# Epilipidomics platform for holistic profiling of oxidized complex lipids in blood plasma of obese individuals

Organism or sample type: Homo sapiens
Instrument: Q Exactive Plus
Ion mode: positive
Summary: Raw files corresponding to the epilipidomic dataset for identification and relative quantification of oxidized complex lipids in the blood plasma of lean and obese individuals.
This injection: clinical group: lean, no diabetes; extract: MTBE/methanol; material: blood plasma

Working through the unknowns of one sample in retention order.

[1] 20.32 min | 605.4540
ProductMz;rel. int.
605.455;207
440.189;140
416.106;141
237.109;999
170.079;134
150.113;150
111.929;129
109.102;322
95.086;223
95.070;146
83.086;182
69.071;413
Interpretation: Low-mass fragments fit 150.113 C6H16NO3+, 109.102 C8H13+, 95.086 C7H11+, 83.086 C6H11+.

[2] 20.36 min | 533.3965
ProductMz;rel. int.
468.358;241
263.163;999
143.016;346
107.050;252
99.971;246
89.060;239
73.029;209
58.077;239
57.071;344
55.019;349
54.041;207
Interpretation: Low-mass fragments fit 107.050 C7H7O+, 89.060 C4H9O2+, 73.029 C3H5O2+. Commonly read as 89.060 (polyethylene glycol unit), though other structures fit.

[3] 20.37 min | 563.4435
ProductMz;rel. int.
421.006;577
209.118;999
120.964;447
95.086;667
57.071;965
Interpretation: C36H60NaO3+; most likely C36H60O3 as [M+Na]+. No structure assigned. Class: Steroids and steroid derivatives. This scan alone may not settle the call. (p = 0.73).
Ranked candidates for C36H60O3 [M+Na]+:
  CC(=O)CCCCCCC(=O)OC1CCC2(C)C(=CCC3C2CCC2(C)C(C(C)CCCC(C)C)CCC32)C1: 0.12
  CC(C)CCCC(C)C1CCC2C3CC=C4CC(OC(=O)CCCCCCCC=O)CCC4(C)C3CCC12C: 0.11
  something else: 0.77
Fragment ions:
  209.118 = C12H17O3+
  95.086 = C7H11+
  57.071 = C4H9+

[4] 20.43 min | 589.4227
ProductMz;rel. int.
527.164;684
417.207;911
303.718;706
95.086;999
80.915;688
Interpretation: Tentative composition C32H62O7P+. This scan alone may not settle the call.

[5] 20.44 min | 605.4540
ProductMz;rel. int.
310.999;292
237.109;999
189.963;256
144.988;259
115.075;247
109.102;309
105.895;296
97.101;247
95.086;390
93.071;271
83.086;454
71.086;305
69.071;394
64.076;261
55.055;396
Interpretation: Low-mass fragments fit 109.102 C8H13+, 97.101 C7H13+, 95.086 C7H11+, 93.071 C7H9+, 83.086 C6H11+, 71.086 C5H11+.

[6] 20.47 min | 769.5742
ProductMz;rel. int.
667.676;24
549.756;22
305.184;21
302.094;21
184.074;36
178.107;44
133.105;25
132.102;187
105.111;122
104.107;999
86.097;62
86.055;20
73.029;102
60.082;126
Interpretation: Low-mass fragments fit 104.107 C5H14NO+, 86.097 C5H12N+, 73.029 C3H5O2+. Commonly read as 104.107 (choline), though other structures fit.

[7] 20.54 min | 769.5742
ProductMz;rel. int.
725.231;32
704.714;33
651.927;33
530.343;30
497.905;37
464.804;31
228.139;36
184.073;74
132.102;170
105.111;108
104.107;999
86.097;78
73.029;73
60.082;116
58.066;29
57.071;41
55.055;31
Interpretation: Low-mass fragments fit 104.107 C5H14NO+, 86.097 C5H12N+. Commonly read as 104.107 (choline), though other structures fit.

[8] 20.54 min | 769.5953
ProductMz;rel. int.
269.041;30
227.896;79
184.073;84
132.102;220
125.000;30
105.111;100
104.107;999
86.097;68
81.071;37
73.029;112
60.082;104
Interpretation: Low-mass fragments fit 104.107 C5H14NO+, 86.097 C5H12N+. Commonly read as 104.107 (choline), though other structures fit.

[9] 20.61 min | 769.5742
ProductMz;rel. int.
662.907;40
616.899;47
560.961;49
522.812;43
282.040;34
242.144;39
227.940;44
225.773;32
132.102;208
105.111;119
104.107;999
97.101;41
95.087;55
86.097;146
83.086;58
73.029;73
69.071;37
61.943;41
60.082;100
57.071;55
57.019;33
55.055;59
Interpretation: Low-mass fragments fit 132.102 C6H14NO2+, 104.107 C5H14NO+, 86.097 C5H12N+, 73.029 C3H5O2+. Commonly read as 104.107 (choline), though other structures fit.

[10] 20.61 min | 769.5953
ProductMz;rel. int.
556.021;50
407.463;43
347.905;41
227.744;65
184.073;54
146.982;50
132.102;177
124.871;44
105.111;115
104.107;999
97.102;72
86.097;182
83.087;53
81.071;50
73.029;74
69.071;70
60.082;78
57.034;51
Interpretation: Low-mass fragments fit 104.107 C5H14NO+, 97.102 C7H13+, 86.097 C5H12N+, 73.029 C3H5O2+. Commonly read as 104.107 (choline), though other structures fit.

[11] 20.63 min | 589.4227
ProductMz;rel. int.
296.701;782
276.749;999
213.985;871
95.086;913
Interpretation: Tentative composition C32H62O7P+. This scan alone may not settle the call.

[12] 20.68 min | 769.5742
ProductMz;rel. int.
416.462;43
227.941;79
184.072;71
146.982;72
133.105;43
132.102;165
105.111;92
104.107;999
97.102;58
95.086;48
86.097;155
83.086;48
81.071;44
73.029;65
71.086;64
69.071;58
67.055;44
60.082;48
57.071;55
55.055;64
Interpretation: Low-mass fragments fit 132.102 C6H14NO2+, 104.107 C5H14NO+, 97.102 C7H13+, 86.097 C5H12N+, 69.071 C5H9+. Commonly read as 104.107 (choline), though other structures fit.

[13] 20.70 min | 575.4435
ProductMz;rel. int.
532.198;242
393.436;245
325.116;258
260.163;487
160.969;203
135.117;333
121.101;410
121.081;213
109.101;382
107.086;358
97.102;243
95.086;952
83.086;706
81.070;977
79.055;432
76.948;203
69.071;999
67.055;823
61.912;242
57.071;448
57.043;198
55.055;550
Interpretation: Low-mass fragments fit 135.117 C10H15+, 109.101 C8H13+, 107.086 C8H11+, 97.102 C7H13+, 95.086 C7H11+, 83.086 C6H11+, 81.070 C6H9+, 79.055 C6H7+.

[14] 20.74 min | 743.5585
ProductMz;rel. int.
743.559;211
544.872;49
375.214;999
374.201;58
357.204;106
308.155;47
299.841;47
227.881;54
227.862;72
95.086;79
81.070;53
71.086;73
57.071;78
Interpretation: Low-mass fragments fit 95.086 C7H11+, 81.070 C6H9+, 71.086 C5H11+.

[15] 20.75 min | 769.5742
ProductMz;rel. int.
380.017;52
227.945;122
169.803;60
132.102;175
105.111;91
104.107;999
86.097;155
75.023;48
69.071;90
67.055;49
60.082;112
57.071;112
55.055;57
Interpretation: Low-mass fragments fit 132.102 C6H14NO2+, 104.107 C5H14NO+, 86.097 C5H12N+. Commonly read as 104.107 (choline), 86.097 (leucine or isoleucine immonium), though other structures fit.
